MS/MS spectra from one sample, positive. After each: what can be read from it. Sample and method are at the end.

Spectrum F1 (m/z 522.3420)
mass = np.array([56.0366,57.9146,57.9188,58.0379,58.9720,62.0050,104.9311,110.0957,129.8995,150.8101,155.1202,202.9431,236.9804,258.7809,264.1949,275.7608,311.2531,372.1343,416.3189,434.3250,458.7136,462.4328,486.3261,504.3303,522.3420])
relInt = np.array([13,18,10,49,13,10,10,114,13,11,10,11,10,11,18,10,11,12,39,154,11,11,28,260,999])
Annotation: Precursor loses H2O to 504.3303. Tentative formulas, best first: C29H48NO7+ 0.93. Top candidate: [M+H]+ of C29H47NO7. Under C29H48NO7+: assigned ions: 504.3303 C29H46NO6+, 434.3250 C26H44NO4+, 264.1949 C16H26NO2+, 110.0957 C7H12N+. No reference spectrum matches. It comes off at 373 s.

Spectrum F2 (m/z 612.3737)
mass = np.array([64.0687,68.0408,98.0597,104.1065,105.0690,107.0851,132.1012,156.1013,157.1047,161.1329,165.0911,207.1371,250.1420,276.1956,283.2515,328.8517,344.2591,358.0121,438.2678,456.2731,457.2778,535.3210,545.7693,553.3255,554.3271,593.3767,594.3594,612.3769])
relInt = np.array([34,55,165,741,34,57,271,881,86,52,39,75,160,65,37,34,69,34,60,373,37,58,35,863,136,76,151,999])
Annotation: By mass alone: 156.1013 C8H14NO2+, 132.1012 C6H14NO2+, 107.0851 C8H11+, 104.1065 C5H14NO+, 98.0597 C5H8NO+. Commonly read as 104.1065 (choline), though other structures fit. No formula scored well. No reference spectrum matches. It comes off at 363 s.

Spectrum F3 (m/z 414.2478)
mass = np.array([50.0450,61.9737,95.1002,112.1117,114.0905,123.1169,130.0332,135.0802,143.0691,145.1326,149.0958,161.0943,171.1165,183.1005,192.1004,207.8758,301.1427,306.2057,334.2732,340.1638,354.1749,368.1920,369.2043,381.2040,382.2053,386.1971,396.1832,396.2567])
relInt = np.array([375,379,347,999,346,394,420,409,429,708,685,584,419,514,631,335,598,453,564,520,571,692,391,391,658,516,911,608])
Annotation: Best ion formula, uncertain: C21H36NO7+. This scan alone may not settle the call. It comes off at 379 s.

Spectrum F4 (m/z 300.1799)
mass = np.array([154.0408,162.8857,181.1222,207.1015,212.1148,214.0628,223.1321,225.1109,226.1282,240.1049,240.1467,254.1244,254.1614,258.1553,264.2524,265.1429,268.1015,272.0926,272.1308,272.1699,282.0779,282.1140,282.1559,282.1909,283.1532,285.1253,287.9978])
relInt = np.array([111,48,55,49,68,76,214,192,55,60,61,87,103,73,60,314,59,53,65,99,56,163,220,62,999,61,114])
label = ["C11H6O+•","","C11H17O2+","C12H15O3+","","","C13H19O3+","C12H17O4+","","","","","","","","C15H21O4+","","","","","","","","","C15H23O5+","",""]
Annotation: C15H26NO5+; most likely C15H22O5 as [M+NH4]+. No structure assigned. Confidence 0.77. It comes off at 363 s.

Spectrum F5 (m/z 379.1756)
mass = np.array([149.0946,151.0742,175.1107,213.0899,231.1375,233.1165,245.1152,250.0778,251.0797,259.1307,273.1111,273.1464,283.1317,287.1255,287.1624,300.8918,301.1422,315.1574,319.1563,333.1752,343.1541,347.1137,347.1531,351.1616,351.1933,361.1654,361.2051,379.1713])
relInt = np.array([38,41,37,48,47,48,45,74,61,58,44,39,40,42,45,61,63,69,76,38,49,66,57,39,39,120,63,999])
label = ["C10H13O+","C9H11O2+","C12H15O+","C14H13O2+","C15H19O2+","C14H17O3+","C15H17O3+","","","C16H19O3+","C16H17O4+","C17H21O3+","C18H19O3+","C17H19O4+","C18H23O3+","","C18H21O4+","C19H23O4+","","","","","","","","","","C20H27O7+ precursor"]
Annotation: Best ion formula, uncertain: C20H27O7+. This scan alone may not settle the call. Confidence 0.84. It comes off at 365 s.

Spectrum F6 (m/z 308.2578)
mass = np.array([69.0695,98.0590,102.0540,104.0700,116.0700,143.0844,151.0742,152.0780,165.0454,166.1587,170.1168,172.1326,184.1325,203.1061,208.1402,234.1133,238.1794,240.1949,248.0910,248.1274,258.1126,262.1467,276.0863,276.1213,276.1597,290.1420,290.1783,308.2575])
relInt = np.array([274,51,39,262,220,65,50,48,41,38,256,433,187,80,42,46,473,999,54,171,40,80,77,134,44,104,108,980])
label = ["C5H9+","C5H8NO+","","C4H10NO2+","C5H10NO2+","C11H11+","C9H11O2+","","","","C9H16NO2+","C9H18NO2+","C10H18NO2+","","","","C14H24NO2+","C14H26NO2+","","","","","","","","","","C19H34NO2+ precursor"]
Annotation: Best ion formula, uncertain: C19H34NO2+. Confidence 0.85. It comes off at 370 s.

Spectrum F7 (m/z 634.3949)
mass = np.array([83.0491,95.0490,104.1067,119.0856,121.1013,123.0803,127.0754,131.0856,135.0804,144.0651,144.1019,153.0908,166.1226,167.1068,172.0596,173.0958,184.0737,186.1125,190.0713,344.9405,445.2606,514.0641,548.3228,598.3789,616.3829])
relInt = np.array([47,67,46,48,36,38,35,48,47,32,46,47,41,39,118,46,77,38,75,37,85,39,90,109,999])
label = ["C5H7O+","C6H7O+","C5H14NO+","C9H11+","","","","C10H11+","C9H11O+","","C7H14NO2+","C9H13O2+","C10H16NO+","","C7H10NO4+","C12H13O+","","","","","","","","","C35H54NO8+"]
Annotation: Best ion formula, uncertain: C35H56NO9+. Confidence 0.61. It comes off at 383 s.
Candidates for C35H55NO9 [M+H]+, with the chance of each: CC1CCC2C(C)C(CCNC(=O)CCC3OC4OC5(C)CCC6C(C)CCC(C3C)C46OO5)OC3OC4(C)CCC1C32OO4: 21% | none of these: 79%

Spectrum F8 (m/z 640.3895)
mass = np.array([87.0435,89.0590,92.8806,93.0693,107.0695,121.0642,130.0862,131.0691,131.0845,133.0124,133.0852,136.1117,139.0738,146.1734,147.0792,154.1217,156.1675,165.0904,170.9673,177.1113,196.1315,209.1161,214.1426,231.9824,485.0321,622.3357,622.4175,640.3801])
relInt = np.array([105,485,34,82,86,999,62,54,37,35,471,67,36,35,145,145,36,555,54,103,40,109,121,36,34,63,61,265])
label = ["C4H7O2+","C4H9O2+ from *CCOCCO","","C7H9+","C4H11O3+ from *OCCOCCO","C8H9O+ from *CCOc1ccccc1","","C6H11O3+","","","C6H13O3+ from *CCOCCOCCO","","","","C10H11O+","C9H16NO+","","C10H13O2+ from *CCOCCOc1ccccc1","","C8H17O4+ from *CCOCCOCCOCCO","","C12H17O3+ from *CCOCCOCCOc1ccccc1","C11H20NO3+","","","","","C30H58NO13+ precursor"]
Annotation: [M+NH4]+ of C30H54O13, probably OCCOCCOCCOCCOCCOCCOCCOCCOCCOCCOCCOCCOc1ccccc1. Confidence 0.72. It comes off at 397 s.
Candidates for C30H54O13 [M+NH4]+, with the chance of each: OCCOCCOCCOCCOCCOCCOCCOCCOCCOCCOCCOCCOc1ccccc1: 72% | none of these: 28%

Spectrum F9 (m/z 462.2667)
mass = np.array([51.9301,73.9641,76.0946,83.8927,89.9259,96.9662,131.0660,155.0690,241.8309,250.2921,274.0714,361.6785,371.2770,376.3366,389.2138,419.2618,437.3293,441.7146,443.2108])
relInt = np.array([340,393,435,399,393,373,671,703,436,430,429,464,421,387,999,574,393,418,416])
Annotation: Best ion formula, uncertain: C26H40NO4S+. This scan alone may not settle the call. It comes off at 380 s.

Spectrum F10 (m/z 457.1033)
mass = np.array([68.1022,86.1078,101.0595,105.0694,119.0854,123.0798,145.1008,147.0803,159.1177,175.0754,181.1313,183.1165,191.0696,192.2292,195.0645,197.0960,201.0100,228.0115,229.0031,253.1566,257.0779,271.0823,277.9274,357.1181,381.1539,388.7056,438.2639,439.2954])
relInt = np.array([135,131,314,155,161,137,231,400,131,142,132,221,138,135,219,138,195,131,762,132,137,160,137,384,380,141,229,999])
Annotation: By mass alone: 145.1008 C11H13+, 123.0798 C8H11O+, 119.0854 C9H11+, 105.0694 C8H9+, 101.0595 C5H9O2+. No formula scored well. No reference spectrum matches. It comes off at 386 s.

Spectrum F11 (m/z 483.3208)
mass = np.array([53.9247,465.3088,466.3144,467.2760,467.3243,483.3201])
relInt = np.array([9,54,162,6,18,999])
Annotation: Best ion formula, uncertain: C29H43N2O4+. It comes off at 391 s.

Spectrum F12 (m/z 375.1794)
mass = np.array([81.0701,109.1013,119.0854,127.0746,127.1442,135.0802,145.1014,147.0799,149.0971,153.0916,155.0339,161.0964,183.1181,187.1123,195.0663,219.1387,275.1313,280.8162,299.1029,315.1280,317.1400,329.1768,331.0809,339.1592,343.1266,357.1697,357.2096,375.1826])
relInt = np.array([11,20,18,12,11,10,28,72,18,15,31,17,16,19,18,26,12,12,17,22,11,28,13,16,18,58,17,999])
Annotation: By mass alone: 135.0802 C9H11O+, 127.0746 C7H11O2+, 119.0854 C9H11+. No formula scored well. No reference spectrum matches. It comes off at 387 s.

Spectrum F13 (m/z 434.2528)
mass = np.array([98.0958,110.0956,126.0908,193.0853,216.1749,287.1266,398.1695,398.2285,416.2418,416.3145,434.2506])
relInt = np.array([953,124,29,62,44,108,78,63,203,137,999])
label = ["C6H12N+","C7H12N+","","C11H13O3+","","C17H19O4+","","","C24H34NO5+","","C24H36NO6+ precursor"]
Annotation: C24H36NO6+; most likely C24H35NO6 as [M+H]+. No structure assigned. Confidence 0.88. It comes off at 369 s.
Candidates for C24H35NO6 [M+H]+, with the chance of each: CC1=CC2OC(=O)C(CN3CCCCC3)C2C(OC(=O)C(C)C)CC(C)(O)C=CC1=O: 11% | none of these: 89%

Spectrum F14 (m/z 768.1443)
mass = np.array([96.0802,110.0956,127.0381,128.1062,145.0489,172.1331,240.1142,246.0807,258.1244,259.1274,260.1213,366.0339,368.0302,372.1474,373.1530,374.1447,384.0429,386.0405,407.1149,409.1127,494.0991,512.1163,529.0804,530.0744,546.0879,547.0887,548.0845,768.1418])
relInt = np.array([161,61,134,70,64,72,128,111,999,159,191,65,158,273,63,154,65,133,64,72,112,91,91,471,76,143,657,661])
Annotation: By mass alone: 145.0489 C6H9O4+, 128.1062 C7H14NO+, 127.0381 C6H7O3+, 110.0956 C7H12N+, 96.0802 C6H10N+. No formula scored well. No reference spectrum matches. It comes off at 376 s.

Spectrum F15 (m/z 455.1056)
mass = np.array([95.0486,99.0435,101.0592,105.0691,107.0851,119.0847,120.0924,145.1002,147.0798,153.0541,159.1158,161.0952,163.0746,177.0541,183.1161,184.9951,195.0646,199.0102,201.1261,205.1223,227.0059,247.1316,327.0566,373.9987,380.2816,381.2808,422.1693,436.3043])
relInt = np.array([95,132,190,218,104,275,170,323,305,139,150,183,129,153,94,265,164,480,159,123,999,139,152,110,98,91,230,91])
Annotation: By mass alone: 159.1158 C12H15+, 153.0541 C8H9O3+, 145.1002 C11H13+, 119.0847 C9H11+, 107.0851 C8H11+, 105.0691 C8H9+, 101.0592 C5H9O2+, 99.0435 C5H7O2+, 95.0486 C6H7O+. Tentative formulas, best first: C15H24N2O12P+ 0.33. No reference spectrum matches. It comes off at 386 s.

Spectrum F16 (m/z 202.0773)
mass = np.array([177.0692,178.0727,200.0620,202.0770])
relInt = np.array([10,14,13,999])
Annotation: Reads as calcium adduct ion (CaC10H14N2+). Confidence 0.77. It comes off at 388 s.

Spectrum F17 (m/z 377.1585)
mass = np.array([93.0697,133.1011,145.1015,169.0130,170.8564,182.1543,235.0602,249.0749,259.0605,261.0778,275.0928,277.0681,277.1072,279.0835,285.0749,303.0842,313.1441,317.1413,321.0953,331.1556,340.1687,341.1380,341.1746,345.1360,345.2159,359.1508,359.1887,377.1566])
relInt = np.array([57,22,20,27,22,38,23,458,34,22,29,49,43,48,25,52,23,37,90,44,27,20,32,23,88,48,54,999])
label = ["C7H9+","C10H13+","","C7H5O5+","","","","C13H13O5+","","","","","","","","C16H15O6+","","","C16H17O7+","","","C20H21O5+","","","","","","C20H25O7+ precursor"]
Annotation: C20H25O7+; most likely C20H24O7 as [M+H]+. No structure assigned. This scan alone may not settle the call. Confidence 0.84. It comes off at 366 s.
Candidates for C20H24O7 [M+H]+, with the chance of each: Ailanthone, C=C1C(O)C2(O)OCC34C(CC5C(C)=CC(=O)C(O)C5(C)C23)OC(=O)CC14: 27% | Shinjudilactone, CC1=CC(=O)C(O)C2(C)C1CC1OC(=O)CC3C(C)C4(O)C(=O)OCC13C42: 3% | COC(=O)C1(O)C=C(C)C2=CC(=O)C3(C)C4C(=O)OC(C4C)C(O)C3C21C: 3% | none of these: 67%

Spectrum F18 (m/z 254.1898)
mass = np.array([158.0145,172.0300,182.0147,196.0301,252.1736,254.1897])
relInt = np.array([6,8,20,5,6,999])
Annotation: Reads as calcium adduct ion (CaC12H28N3+). Confidence 0.61. It comes off at 388 s.

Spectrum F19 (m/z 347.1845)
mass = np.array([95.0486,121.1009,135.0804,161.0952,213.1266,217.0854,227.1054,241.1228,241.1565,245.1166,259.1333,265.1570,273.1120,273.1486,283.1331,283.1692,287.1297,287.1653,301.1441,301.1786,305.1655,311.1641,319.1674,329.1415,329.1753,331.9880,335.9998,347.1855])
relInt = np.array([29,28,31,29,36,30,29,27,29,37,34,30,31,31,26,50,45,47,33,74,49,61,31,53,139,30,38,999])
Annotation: The ion is C20H27O5+. It comes off at 364 s.

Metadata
Source given for the study: environmental samples
Instrument: LTQ Orbitrap Elite
Preparation in this study: Seawater dissolved organic matter extracted by PPL solid-phase extraction; DDA LC-MS/MS in positive mode on an LTQ Orbitrap Elite.
Sample: material: seawater dissolved organic matter; method: positive mode DDA LC-MS/MS, LTQ Orbitrap Elite; setting: coastal pier, diel sampling; extract: PPL solid-phase extraction
Project: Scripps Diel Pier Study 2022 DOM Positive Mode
